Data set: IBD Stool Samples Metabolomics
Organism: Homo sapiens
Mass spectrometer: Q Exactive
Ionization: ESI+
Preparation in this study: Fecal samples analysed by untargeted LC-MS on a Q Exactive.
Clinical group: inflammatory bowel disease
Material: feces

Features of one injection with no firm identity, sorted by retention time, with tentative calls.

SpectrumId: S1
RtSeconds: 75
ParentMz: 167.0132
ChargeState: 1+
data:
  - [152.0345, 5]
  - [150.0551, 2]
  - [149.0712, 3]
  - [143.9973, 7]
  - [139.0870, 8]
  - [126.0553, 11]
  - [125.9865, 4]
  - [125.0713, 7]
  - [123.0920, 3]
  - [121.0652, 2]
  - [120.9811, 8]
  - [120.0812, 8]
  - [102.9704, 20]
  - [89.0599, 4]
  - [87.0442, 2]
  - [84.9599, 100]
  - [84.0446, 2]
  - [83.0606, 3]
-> Probably not a sample metabolite as such: calcium adduct ion, CaC5H7N2O2+.

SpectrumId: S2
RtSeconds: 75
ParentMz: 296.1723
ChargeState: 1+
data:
  - [296.1722, 100, "precursor"]
  - [232.9229, 8]
  - [210.0878, 57, "C9H12N3O3+ loss of C4H10N2"]
  - [195.8716, 5]
  - [182.0564, 6, "C7H8N3O3+ loss of C6H14N2"]
  - [126.0477, 6]
  - [103.0389, 5, "C4H7O3+ loss of C9H15N5"]
  - [87.0442, 12, "C4H7O2+"]
  - [86.0966, 75, "C5H12N+"]
  - [81.0704, 6, "C6H9+"]
  - [69.0703, 6, "C5H9+"]
  - [61.9805, 4]
  - [51.9293, 4]
  - [51.0693, 3]
-> [M+H]+ of C13H21N5O3; best candidate, uncertain: Proxifeine, CN(C)CCCOc1nc2c(c(=O)n(C)c(=O)n2C)n1C.
Candidates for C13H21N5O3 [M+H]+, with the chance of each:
Proxifeine, CN(C)CCCOc1nc2c(c(=O)n(C)c(=O)n2C)n1C 66%
none of these 34%

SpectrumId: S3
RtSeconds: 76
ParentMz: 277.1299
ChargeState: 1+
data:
  - [277.1300, 100, "precursor"]
  - [263.1095, 4]
  - [262.1064, 21, "C12H14N4O3+•"]
  - [261.0985, 18, "C12H13N4O3+ loss of CH4"]
  - [255.1370, 2]
  - [253.8811, 4]
  - [244.0955, 4, "C12H12N4O2+•"]
  - [232.0963, 3]
  - [216.1005, 2, "C11H12N4O+•"]
  - [213.9235, 2]
  - [197.8915, 2]
  - [171.1167, 2]
  - [166.0865, 2, "C9H12NO2+ loss of C4H5N3O"]
  - [158.8608, 2]
  - [149.0239, 4, "C8H5O3+ loss of C5H12N4"]
  - [123.0669, 7, "C5H7N4+ loss of C8H10O3"]
  - [121.1017, 3, "C9H13+ loss of C4H4N4O3"]
  - [98.9114, 2]
  - [84.0810, 2, "C5H10N+ loss of C8H7N3O3"]
  - [80.9481, 5]
  - [71.0496, 2, "C4H7O+"]
  - [61.0236, 1]
-> [M+H]+ of C13H16N4O3; a weak lead is 4-Desmethyltrimethoprim, COc1cc(Cc2cnc(N)nc2N)cc(OC)c1O or something close to it. Class: Phenols.
Candidates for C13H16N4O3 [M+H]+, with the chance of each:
4-Desmethyltrimethoprim, COc1cc(Cc2cnc(N)nc2N)cc(OC)c1O 7%
3-Desmethyltrimethoprim, COc1cc(Cc2cnc(N)nc2N)cc(O)c1OC 7%
none of these 86%

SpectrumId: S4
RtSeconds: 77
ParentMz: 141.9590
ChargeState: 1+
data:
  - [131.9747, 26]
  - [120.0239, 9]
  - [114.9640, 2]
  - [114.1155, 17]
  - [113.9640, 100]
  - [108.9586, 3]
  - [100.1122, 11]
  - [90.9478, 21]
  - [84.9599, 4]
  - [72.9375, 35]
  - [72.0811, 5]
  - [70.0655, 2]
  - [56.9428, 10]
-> Likely inorganic or metal-containing ion.

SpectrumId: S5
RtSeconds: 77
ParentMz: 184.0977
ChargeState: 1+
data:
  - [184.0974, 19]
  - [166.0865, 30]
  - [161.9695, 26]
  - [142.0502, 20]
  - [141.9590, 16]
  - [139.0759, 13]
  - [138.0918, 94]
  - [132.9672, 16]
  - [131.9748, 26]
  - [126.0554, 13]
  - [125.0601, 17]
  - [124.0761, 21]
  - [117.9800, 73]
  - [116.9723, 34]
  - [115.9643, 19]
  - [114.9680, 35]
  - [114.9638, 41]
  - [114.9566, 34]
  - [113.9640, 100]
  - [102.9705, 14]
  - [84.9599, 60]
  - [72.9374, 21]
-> Best ion formula, uncertain: C9H14NO3+. Much of the strong signal is not assigned to this ion.

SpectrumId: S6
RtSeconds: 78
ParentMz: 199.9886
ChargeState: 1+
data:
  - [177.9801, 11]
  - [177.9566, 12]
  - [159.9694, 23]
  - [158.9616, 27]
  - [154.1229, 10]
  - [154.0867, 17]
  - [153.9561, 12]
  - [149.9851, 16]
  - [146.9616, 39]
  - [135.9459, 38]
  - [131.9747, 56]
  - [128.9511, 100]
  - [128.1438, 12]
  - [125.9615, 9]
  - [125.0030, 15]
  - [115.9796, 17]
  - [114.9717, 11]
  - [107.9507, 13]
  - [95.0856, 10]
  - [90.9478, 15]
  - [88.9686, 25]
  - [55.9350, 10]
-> Likely inorganic or metal-containing ion.

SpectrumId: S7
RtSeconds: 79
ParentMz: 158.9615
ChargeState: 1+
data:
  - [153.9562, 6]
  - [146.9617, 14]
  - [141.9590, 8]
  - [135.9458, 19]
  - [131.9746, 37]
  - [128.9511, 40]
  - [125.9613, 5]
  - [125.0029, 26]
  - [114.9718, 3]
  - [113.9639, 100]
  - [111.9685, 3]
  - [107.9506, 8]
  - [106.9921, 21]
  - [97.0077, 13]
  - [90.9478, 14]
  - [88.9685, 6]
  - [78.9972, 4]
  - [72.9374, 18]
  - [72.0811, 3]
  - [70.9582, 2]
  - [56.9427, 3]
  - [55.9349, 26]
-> Likely inorganic or metal-containing ion.

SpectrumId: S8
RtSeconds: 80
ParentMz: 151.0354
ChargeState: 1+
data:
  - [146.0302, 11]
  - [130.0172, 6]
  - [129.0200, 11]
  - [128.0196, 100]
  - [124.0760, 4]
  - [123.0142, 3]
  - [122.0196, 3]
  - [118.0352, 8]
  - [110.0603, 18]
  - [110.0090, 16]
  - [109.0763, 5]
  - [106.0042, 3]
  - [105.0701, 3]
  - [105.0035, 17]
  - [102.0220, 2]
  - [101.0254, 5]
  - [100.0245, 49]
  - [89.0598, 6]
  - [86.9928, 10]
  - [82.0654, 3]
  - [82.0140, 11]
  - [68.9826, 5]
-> Probably not a sample metabolite as such: magnesium adduct ion, MgC5H7N2O2+.
